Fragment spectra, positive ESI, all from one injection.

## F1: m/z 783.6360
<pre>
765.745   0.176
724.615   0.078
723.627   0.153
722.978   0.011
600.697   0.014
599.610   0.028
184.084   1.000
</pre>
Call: Likely the lipid SM 40:3;O2 (C45H87N2O6P, [M+H]+). This scan alone may not settle the call. (p = 0.84). Eluted at 20.8 min.
Peak assignments: 184.084 C8H12N2O3+•

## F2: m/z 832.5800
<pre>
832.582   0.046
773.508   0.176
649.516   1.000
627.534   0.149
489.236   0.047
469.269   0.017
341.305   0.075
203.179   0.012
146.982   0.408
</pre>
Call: A weak lead: PC 38:4, C46H84NO8P, [M+Na]+. (p = 0.50). Eluted at 20.8 min.
Peak assignments: 146.982 C2H5NaO4P+; 341.305 C21H41O3+; 489.236 C25H39NaO6P+; 627.534 C41H71O4+; 773.508 C43H75NaO8P+; 832.582 C46H84NNaO8P+ precursor

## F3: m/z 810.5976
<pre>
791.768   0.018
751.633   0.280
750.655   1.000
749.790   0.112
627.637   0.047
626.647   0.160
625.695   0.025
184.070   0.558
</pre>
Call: Best ion formula, uncertain: C46H85NO8P+. This scan alone may not settle the call. Much of the strong signal is not assigned to this ion. Eluted at 20.9 min.

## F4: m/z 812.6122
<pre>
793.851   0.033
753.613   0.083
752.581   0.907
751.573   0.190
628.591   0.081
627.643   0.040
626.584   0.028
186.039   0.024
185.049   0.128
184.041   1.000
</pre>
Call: Best ion formula, uncertain: C44H88NNaO8P+. Likely class: Glycerophospholipids. This scan alone may not settle the call. (p = 0.69). Eluted at 21.0 min.
Peak assignments: 753.613 C43H87NaO6P+

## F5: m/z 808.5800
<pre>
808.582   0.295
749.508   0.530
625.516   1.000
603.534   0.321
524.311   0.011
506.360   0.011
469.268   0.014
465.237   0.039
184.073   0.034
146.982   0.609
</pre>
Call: Best ion formula, uncertain: C44H84NNaO8P+. Likely class: Glycerophospholipids. (p = 0.64). Eluted at 21.0 min.
Peak assignments: 146.982 C2H5NaO4P+; 749.508 C41H75NaO8P+; 808.582 C44H84NNaO8P+ precursor

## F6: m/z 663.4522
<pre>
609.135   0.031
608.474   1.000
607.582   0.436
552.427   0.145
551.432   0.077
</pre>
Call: The ion is C42H64O4P+. This scan alone may not settle the call. Much of the strong signal is not assigned to this ion. Eluted at 21.2 min.

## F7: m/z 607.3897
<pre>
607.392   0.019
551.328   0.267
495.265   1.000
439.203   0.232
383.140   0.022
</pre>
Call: C38H56O4P+; most likely C38H55O4P as [M+H]+. No structure assigned. Likely class: Organic phosphoric acids and derivatives. (p = 0.88). Eluted at 21.2 min.
Ranked candidates for C38H55O4P [M+H]+: CC(C)(C)c1ccc(OP(=O)(Oc2ccc(C(C)(C)C)cc2C(C)(C)C)Oc2ccc(C(C)(C)C)cc2C(C)(C)C)cc1 (in silico) 0.16; (2-tert-butylphenyl) bis(2,4-ditert-butylphenyl) phosphate, CC(C)(C)c1ccc(OP(=O)(Oc2ccccc2C(C)(C)C)Oc2ccc(C(C)(C)C)cc2C(C)(C)C)c(C(C)(C)C)c1 0.04; other 0.80
Peak assignments: 439.203 C26H32O4P+; 495.265 C30H40O4P+; 551.328 C34H48O4P+; 607.392 C38H56O4P+ precursor

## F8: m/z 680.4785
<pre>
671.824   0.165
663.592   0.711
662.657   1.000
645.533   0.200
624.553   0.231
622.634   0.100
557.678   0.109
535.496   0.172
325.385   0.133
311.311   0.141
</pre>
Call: Best ion formula, uncertain: C42H67NO4P+. This ion alone may not settle the call. Much of the strong signal is not assigned to this ion. Eluted at 21.2 min.

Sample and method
Species: Homo sapiens
Acquired on: LTQ Velos ETD
Run details: clinical group: reference population, no known metabolic disease; method: LC-MS/MS lipidomics positive mode; material: blood plasma
Title: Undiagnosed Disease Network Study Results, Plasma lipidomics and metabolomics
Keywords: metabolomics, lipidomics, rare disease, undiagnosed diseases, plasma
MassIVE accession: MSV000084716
